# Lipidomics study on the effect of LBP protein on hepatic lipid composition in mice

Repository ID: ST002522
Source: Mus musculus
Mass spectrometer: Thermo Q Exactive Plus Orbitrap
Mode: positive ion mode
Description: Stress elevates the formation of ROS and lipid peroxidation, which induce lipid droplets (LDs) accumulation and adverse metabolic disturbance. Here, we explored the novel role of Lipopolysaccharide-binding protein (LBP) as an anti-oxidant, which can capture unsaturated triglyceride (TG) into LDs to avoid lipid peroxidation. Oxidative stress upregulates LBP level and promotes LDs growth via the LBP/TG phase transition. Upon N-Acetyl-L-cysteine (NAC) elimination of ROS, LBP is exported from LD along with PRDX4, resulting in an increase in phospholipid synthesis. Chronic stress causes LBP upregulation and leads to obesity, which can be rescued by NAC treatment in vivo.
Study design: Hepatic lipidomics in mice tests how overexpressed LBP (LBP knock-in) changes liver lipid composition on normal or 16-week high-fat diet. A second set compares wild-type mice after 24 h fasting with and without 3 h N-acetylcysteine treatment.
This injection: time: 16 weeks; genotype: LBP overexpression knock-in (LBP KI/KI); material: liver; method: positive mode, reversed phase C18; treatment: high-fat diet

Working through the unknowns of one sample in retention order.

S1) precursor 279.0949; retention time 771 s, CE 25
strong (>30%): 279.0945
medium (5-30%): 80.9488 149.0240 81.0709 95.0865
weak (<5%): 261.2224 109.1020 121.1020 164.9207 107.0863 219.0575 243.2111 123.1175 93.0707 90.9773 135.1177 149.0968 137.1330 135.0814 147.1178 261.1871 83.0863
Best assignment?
Best ion formula, uncertain: C18H16OP+. A better scan would help confirm this. The spectrum may be mixed.

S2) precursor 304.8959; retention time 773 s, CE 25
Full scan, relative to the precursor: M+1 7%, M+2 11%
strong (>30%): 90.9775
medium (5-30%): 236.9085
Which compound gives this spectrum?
Likely inorganic or metal-containing ion. A better scan would help confirm this. Confidence 0.78.

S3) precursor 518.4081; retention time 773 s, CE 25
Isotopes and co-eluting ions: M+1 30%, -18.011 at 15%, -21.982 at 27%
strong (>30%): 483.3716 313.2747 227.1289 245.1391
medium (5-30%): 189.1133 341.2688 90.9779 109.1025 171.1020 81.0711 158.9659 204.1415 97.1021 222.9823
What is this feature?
Best ion formula, uncertain: C28H56NO7+.
Assigned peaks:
  81.0711 = C6H9+
  97.1021 = C7H13+
  109.1025 = C8H13+
  189.1133 = C9H17O4+
  227.1289 = C12H19O4+
  483.3716 = C28H51O6+ (loss of H2O + NH3)

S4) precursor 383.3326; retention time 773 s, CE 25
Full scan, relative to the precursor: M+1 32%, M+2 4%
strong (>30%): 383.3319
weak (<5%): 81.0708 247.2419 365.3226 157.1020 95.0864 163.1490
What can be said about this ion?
Tentatively 3,5-cholestadien-7-one, CC(C)CCCC(C)C1CCC2C3C(=O)C=C4C=CCCC4(C)C3CCC12C (C27H42O, [M+H]+). Confidence 0.51.
Assigned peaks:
  81.0708 = C6H9+
  95.0864 = C7H11+
  157.1020 = C12H13+
  163.1490 = C12H19+
  365.3226 = C27H41+ (loss of H2O)
  383.3319 = C27H43O+ (precursor)
Possible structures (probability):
  3,5-cholestadien-7-one, CC(C)CCCC(C)C1CCC2C3C(=O)C=C4C=CCCC4(C)C3CCC12C as [M+H]+ 51%
  CC(C)CCCC(C)C1CCC2C3=CC=C4CC(=O)CCC4(C)C3CCC21C as [M+H]+ 13%
  7-Oxocholesterol, CC(C)CCCC(C)C1CCC2C3C(=O)C=C4CC(O)CCC4(C)C3CCC12C as [M+H-H2O]+ 4%
  CC(C)CCCC(C)C1CCC2C3C(C=O)=C4C=CCCC4(C)C3CCC12C as [M+H]+ 4%
  other 28%

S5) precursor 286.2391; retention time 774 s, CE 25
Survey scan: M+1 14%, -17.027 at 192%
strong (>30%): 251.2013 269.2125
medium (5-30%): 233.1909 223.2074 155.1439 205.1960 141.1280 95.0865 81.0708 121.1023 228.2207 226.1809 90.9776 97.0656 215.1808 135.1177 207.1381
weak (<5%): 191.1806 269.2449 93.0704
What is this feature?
Ion C16H32NO3+, likely [M+NH4]+ of C16H28O3; structure open. Confidence 0.86.
Assigned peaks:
  81.0708 = C6H9+
  93.0704 = C7H9+ (loss of C9H23NO3)
  95.0865 = C7H11+ (loss of C9H21NO3)
  97.0656 = C6H9O+ (loss of C10H23NO2)
  121.1023 = C9H13+ (loss of C7H19NO3)
  135.1177 = C10H15+ (loss of C6H17NO3)
  141.1280 = C9H17O+ (loss of C7H15NO2)
  155.1439 = C10H19O+ (loss of C6H13NO2)
  191.1806 = C14H23+ (loss of C2H9NO3)
  205.1960 = C15H25+ (loss of CH7NO3)
  215.1808 = C16H23+ (loss of H9NO3)
  223.2074 = C15H27O+ (loss of CH5NO2)
  233.1909 = C16H25O+ (loss of 2 H2O + NH3)
  269.2125 = C16H29O3+ (loss of NH3)

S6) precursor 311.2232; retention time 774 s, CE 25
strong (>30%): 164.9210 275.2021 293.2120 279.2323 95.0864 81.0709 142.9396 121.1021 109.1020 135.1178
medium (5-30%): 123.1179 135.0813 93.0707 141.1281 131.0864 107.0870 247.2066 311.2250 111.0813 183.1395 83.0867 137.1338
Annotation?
Composition C18H31O4+; not identified further. Confidence 0.97. The spectrum may be mixed.
Assigned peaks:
  81.0709 = C6H9+
  83.0867 = C6H11+
  93.0707 = C7H9+
  95.0864 = C7H11+
  107.0870 = C8H11+
  109.1020 = C8H13+
  111.0813 = C7H11O+
  121.1021 = C9H13+ (loss of C9H18O4)
  123.1179 = C9H15+ (loss of C9H16O4)
  131.0864 = C10H11+ (loss of C8H20O4)
  135.0813 = C9H11O+ (loss of C9H20O3)
  135.1178 = C10H15+ (loss of C8H16O4)
  137.1338 = C10H17+ (loss of C8H14O4)
  141.1281 = C9H17O+ (loss of C9H14O3)
  183.1395 = C11H19O2+ (loss of C7H12O2)
  247.2066 = C17H27O+ (loss of CH2O2 + H2O)
  275.2021 = C18H27O2+ (loss of 2 H2O)
  311.2250 = C18H31O4+ (precursor)

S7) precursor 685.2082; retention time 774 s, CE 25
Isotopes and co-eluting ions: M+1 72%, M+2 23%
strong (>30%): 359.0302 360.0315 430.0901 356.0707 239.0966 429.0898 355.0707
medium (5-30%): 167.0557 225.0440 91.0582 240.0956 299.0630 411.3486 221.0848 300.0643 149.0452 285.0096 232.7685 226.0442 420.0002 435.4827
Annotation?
Likely siloxane background ion. Confidence 0.95.

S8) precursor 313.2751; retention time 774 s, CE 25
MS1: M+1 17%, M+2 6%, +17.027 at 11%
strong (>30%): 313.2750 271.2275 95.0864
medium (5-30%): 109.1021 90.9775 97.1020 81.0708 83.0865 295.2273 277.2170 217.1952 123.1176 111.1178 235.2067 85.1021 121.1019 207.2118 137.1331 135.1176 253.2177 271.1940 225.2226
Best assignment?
Composition C19H37O3+; not identified further. Possibly formed in the source. Confidence 0.99.
Assigned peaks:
  81.0708 = C6H9+
  83.0865 = C6H11+
  85.1021 = C6H13+
  95.0864 = C7H11+
  97.1020 = C7H13+
  109.1021 = C8H13+
  111.1178 = C8H15+
  121.1019 = C9H13+ (loss of C10H24O3)
  123.1176 = C9H15+ (loss of C10H22O3)
  135.1176 = C10H15+ (loss of C9H22O3)
  137.1331 = C10H17+ (loss of C9H20O3)
  207.2118 = C15H27+ (loss of C4H10O3)
  225.2226 = C15H29O+ (loss of C4H8O2)
  235.2067 = C16H27O+ (loss of C3H10O2)
  253.2177 = C16H29O2+ (loss of C3H8O)
  313.2750 = C19H37O3+ (precursor)

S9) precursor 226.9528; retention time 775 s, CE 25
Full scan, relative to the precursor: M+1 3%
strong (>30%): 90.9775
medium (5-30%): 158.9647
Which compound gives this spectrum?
Reads as salt cluster ion (C3HO4F3Na3+). Confidence 0.97.

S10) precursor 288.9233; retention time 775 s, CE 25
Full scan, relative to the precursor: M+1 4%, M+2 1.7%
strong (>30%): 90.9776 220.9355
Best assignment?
Likely inorganic or metal-containing ion. Confidence 0.65.

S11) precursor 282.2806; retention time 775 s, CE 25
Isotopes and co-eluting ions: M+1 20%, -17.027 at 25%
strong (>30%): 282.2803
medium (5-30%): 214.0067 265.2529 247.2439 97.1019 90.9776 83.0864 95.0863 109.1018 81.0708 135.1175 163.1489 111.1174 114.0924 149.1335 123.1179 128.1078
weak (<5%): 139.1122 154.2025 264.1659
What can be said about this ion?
Composition C18H36NO+; not identified further. Class: Fatty Acyls. Confidence 1.00.
Assigned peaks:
  81.0708 = C6H9+
  83.0864 = C6H11+ (loss of C12H25NO)
  95.0863 = C7H11+ (loss of C11H25NO)
  97.1019 = C7H13+ (loss of C11H23NO)
  109.1018 = C8H13+ (loss of C10H23NO)
  111.1174 = C8H15+ (loss of C10H21NO)
  114.0924 = C6H12NO+ (loss of C12H24)
  123.1179 = C9H15+ (loss of C9H21NO)
  128.1078 = C7H14NO+ (loss of C11H22)
  135.1175 = C10H15+ (loss of C8H21NO)
  139.1122 = C9H15O+ (loss of C9H21N)
  149.1335 = C11H17+ (loss of C7H19NO)
  247.2439 = C18H31+ (loss of H2O + NH3)
  282.2803 = C18H36NO+ (precursor)

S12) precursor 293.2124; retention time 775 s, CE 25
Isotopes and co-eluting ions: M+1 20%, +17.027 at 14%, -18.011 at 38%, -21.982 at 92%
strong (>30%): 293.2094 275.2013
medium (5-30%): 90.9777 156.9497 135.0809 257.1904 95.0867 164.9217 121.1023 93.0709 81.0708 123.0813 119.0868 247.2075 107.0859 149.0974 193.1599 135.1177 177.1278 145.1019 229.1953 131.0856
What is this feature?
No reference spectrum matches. No formula scored well. Losses from the precursor: CH2O2 to 247.2075. Low-mass fragments fit 149.0974 C10H13O+, 145.1019 C11H13+, 135.1177 C10H15+, 123.0813 C8H11O+, 121.1023 C9H13+, 119.0868 C9H11+, 107.0859 C8H11+, 95.0867 C7H11+, 93.0709 C7H9+, 81.0708 C6H9+.

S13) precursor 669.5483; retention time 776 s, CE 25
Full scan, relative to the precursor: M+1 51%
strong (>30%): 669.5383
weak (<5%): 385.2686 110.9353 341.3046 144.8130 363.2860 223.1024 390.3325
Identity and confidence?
Best ion formula, uncertain: C43H73O5+. A better scan would help confirm this.

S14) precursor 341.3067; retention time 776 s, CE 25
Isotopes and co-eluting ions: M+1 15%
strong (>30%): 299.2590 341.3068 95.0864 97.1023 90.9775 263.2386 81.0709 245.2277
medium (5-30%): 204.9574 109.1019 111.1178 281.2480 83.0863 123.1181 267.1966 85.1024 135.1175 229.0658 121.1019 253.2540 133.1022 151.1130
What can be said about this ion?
Ion C21H41O3+, likely [M+H]+ of C21H40O3; structure open. Confidence 0.81.
Assigned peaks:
  81.0709 = C6H9+
  83.0863 = C6H11+
  85.1024 = C6H13+
  95.0864 = C7H11+
  97.1023 = C7H13+
  109.1019 = C8H13+
  111.1178 = C8H15+
  121.1019 = C9H13+
  123.1181 = C9H15+
  133.1022 = C10H13+
  135.1175 = C10H15+
  151.1130 = C10H15O+ (loss of C11H26O2)
  245.2277 = C18H29+ (loss of C3H12O3)
  253.2540 = C17H33O+ (loss of C4H8O2)
  263.2386 = C18H31O+ (loss of C3H10O2)
  341.3068 = C21H41O3+ (precursor)

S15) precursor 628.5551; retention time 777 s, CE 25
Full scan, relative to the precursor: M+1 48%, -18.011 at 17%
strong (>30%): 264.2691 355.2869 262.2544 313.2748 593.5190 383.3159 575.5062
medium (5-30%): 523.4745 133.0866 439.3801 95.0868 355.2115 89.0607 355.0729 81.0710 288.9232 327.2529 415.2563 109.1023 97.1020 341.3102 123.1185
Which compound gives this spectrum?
Best ion formula, uncertain: C37H74NO6+. Class: Glycerolipids. Confidence 0.85.
Assigned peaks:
  81.0710 = C6H9+
  95.0868 = C7H11+
  97.1020 = C7H13+
  109.1023 = C8H13+
  123.1185 = C9H15+
  262.2544 = C18H32N+
  341.3102 = C24H39N+•
  355.2869 = C21H39O4+
  439.3801 = C27H51O4+ (loss of C10H23NO2)
  523.4745 = C33H63O4+ (loss of C4H11NO2)
  575.5062 = C37H67O4+ (loss of 2 H2O + NH3)
  593.5190 = C37H69O5+ (loss of H2O + NH3)

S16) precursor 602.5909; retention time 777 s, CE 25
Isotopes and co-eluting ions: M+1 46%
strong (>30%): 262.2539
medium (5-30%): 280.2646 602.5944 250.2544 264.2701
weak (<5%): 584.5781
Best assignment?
Composition C40H76NO2+; not identified further.

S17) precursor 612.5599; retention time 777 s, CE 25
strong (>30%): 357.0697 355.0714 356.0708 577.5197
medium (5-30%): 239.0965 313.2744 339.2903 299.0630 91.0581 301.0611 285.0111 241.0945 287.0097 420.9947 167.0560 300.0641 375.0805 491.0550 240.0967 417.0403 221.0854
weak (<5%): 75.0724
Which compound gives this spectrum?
Best ion formula, uncertain: C37H74NO5+. A better scan would help confirm this. Some main peaks are unassigned, so the spectrum may be mixed. The spectrum may be mixed.

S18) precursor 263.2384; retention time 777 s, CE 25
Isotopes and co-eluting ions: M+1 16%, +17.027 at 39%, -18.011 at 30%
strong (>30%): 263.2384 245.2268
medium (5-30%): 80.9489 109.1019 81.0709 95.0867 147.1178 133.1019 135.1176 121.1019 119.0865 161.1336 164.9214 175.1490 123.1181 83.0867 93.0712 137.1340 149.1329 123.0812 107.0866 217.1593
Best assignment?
Composition C18H31O+; not identified further. Class: Fatty Acyls. Confidence 1.00.
Assigned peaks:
  81.0709 = C6H9+ (loss of C12H22O)
  83.0867 = C6H11+ (loss of C12H20O)
  93.0712 = C7H9+ (loss of C11H22O)
  95.0867 = C7H11+ (loss of C11H20O)
  107.0866 = C8H11+ (loss of C10H20O)
  109.1019 = C8H13+ (loss of C10H18O)
  119.0865 = C9H11+ (loss of C9H20O)
  121.1019 = C9H13+ (loss of C9H18O)
  123.0812 = C8H11O+ (loss of C10H20)
  123.1181 = C9H15+ (loss of C9H16O)
  133.1019 = C10H13+ (loss of C8H18O)
  135.1176 = C10H15+ (loss of C8H16O)
  137.1340 = C10H17+ (loss of C8H14O)
  147.1178 = C11H15+ (loss of C7H16O)
  149.1329 = C11H17+ (loss of C7H14O)
  161.1336 = C12H17+ (loss of C6H14O)
  175.1490 = C13H19+ (loss of C5H12O)
  263.2384 = C18H31O+ (precursor)

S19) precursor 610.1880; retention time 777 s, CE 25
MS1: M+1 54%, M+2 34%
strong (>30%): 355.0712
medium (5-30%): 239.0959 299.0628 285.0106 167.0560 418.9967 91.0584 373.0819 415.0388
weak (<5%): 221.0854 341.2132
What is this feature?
Likely siloxane background ion. Confidence 0.95.

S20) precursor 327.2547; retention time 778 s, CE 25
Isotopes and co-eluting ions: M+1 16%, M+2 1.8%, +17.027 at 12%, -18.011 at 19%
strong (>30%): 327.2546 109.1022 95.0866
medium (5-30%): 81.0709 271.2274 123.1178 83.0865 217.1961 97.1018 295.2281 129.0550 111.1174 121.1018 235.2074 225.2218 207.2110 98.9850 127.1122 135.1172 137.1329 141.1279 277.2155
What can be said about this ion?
Composition C19H35O4+; not identified further. A better scan would help confirm this. Confidence 0.95.
Assigned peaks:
  81.0709 = C6H9+
  83.0865 = C6H11+
  95.0866 = C7H11+
  97.1018 = C7H13+
  109.1022 = C8H13+
  111.1174 = C8H15+
  121.1018 = C9H13+
  123.1178 = C9H15+
  127.1122 = C8H15O+
  129.0550 = C6H9O3+ (loss of C13H26O)
  135.1172 = C10H15+ (loss of C9H20O4)
  137.1329 = C10H17+ (loss of C9H18O4)
  141.1279 = C9H17O+ (loss of C10H18O3)
  217.1961 = C16H25+ (loss of C3H10O4)
  235.2074 = C16H27O+ (loss of C3H8O3)
  295.2281 = C18H31O3+ (loss of CH4O)
  327.2546 = C19H35O4+ (precursor)

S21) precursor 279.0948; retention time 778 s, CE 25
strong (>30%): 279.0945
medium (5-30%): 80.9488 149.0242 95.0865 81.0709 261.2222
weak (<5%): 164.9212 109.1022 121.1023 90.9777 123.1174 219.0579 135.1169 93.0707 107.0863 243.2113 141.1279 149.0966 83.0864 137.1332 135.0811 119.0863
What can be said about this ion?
Best ion formula, uncertain: C18H16OP+. A better scan would help confirm this. The spectrum may be mixed.

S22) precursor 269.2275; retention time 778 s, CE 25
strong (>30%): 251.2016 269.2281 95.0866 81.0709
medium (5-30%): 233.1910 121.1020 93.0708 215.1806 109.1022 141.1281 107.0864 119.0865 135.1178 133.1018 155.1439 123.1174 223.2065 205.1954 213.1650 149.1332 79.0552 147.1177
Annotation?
Composition C20H29+; not identified further. Possibly formed in the source. Confidence 0.91. The spectrum may be mixed.
Assigned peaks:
  79.0552 = C6H7+ (loss of C14H22)
  81.0709 = C6H9+ (loss of C14H20)
  93.0708 = C7H9+ (loss of C13H20)
  95.0866 = C7H11+ (loss of C13H18)
  107.0864 = C8H11+ (loss of C12H18)
  109.1022 = C8H13+ (loss of C12H16)
  119.0865 = C9H11+ (loss of C11H18)
  121.1020 = C9H13+ (loss of C11H16)
  123.1174 = C9H15+ (loss of C11H14)
  133.1018 = C10H13+ (loss of C10H16)
  135.1178 = C10H15+ (loss of C10H14)
  147.1177 = C11H15+ (loss of C9H14)
  149.1332 = C11H17+ (loss of C9H12)
  213.1650 = C16H21+ (loss of C4H8)
  215.1806 = C16H23+ (loss of C4H6)
  269.2281 = C20H29+ (precursor)
